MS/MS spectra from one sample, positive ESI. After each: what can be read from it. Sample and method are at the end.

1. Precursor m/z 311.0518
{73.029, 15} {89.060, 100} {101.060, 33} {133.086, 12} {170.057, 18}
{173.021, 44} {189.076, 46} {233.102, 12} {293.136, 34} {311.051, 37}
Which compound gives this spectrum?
Composition C15H12NaO6+; not identified further. Another ion of the same compound would help confirm this. Retention time: 95 s.

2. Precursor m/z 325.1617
{87.044, 1}[C4H7O2+] {257.070, 1} {267.119, 1}[C12H20NaO5+ (C3H6O lost)] {307.118, 1} {307.151, 11}[C15H24NaO5+ (H2O lost)]
{308.153, 2} {325.162, 100}[precursor]
Best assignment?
Ion C15H26NaO6+, likely [M+Na]+ of C15H26O6; structure open. Retention time: 95 s.

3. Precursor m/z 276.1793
{95.049, 32}[C6H7O+ (C7H19NO4 lost)] {99.044, 41}[C5H7O2+ (C8H19NO3 lost)] {137.060, 15}[C8H9O2+ (C5H17NO3 lost)] {165.092, 37}[C10H13O2+ (C3H13NO3 lost)] {181.085, 49}[C10H13O3+ (C3H13NO2 lost)]
{195.102, 31}[C11H15O3+ (C2H11NO2 lost)] {223.097, 27} {235.094, 85} {235.169, 43} {241.107, 100}
Identity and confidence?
Best ion formula, uncertain: C13H26NO5+. A better scan would help confirm this. Retention time: 95 s.
Candidates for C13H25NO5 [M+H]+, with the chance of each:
- CCCCOCC(=O)OC(CC(=O)[O-])C[N+](C)(C)C (in silico), p=0.14
- none of these, p=0.86

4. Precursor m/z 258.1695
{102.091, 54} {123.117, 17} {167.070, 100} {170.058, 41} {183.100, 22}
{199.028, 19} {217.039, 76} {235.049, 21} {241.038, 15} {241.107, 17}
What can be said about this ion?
Best ion formula, uncertain: C13H24NO4+. A better scan would help confirm this. Some main peaks are unassigned, so the spectrum may be mixed. Retention time: 96 s.

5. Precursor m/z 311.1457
{73.029, 2}[C3H5O2+] {87.044, 3}[C4H7O2+] {89.060, 13}[C4H9O2+] {101.060, 8}[C5H9O2+] {133.086, 2}[C6H13O3+ (C8H11NaO3 lost)]
{170.057, 3}[C8H10O4+•] {173.021, 4} {189.076, 6}[C8H13O5+ (C6H11NaO lost)] {293.136, 9}[C14H22NaO5+ (H2O lost)] {311.146, 100}[precursor]
Best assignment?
Best ion formula, uncertain: C14H24NaO6+. A better scan would help confirm this. Retention time: 96 s.

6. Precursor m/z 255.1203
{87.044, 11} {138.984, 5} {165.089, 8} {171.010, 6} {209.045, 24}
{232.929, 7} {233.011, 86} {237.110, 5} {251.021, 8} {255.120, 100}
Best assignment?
Best ion formula, uncertain: C11H20NaO5+. A better scan would help confirm this. Retention time: 96 s.

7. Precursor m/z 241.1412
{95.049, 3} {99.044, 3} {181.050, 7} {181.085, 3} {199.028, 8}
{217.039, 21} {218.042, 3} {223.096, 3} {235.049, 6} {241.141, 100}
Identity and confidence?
Best ion formula, uncertain: C11H22NaO4+. Another ion of the same compound would help confirm this. Retention time: 97 s.

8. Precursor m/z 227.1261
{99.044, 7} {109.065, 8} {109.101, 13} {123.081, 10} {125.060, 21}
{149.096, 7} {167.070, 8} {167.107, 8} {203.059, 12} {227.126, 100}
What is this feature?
Small ions: 109.101 C8H13+. Retention time: 97 s.

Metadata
Organism: Homo sapiens
Acquired on: Q Exactive
Run details: extract: ethanol-water (9:1); time: day 3; method: C18 reverse phase, positive ESI, Q Exactive; material: arm skin swab
Repository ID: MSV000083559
